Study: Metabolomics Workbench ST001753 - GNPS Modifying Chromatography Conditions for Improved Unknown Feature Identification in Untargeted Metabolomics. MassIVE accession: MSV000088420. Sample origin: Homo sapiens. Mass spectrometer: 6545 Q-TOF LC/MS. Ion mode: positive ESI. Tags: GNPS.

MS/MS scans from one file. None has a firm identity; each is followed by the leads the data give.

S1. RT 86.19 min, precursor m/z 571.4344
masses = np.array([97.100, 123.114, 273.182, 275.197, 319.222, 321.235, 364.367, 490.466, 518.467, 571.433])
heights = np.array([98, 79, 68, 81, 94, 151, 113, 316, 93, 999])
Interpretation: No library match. No confident formula.

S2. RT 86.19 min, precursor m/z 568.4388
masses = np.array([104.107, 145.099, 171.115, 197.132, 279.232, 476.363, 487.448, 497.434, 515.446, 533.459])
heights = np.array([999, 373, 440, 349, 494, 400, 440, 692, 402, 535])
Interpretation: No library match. No confident formula. Low-mass fragments fit 104.107 C5H14NO+. Commonly read as 104.107 (choline), though other structures fit.

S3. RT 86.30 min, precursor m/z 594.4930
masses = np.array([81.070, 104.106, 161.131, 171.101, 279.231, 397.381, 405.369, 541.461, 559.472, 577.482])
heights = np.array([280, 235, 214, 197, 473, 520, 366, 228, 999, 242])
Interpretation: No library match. No confident formula. Low-mass fragments fit 171.101 C9H15O3+, 81.070 C6H9+.

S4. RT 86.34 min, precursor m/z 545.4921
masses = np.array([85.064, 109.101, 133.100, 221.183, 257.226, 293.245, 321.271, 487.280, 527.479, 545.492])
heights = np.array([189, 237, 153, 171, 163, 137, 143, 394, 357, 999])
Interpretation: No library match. No confident formula. Low-mass fragments fit 109.101 C8H13+.

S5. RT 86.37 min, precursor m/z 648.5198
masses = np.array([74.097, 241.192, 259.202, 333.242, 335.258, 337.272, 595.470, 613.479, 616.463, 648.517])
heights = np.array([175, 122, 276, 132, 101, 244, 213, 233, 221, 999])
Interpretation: Best ion formula, uncertain: C39H70NO6+.

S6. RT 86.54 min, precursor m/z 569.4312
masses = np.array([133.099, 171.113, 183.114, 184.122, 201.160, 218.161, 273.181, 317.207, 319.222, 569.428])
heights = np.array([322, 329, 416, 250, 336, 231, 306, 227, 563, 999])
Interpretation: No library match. No confident formula. Low-mass fragments fit 171.113 C8H15N2O2+.

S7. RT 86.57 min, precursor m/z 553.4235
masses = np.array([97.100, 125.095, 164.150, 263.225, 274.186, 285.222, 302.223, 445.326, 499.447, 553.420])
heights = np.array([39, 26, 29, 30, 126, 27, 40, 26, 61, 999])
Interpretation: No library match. No confident formula.

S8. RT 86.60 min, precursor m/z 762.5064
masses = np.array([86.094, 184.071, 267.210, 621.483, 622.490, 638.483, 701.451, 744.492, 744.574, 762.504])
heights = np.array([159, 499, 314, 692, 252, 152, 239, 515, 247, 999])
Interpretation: Ion formula C43H73NO8P+; adduct and structure open.
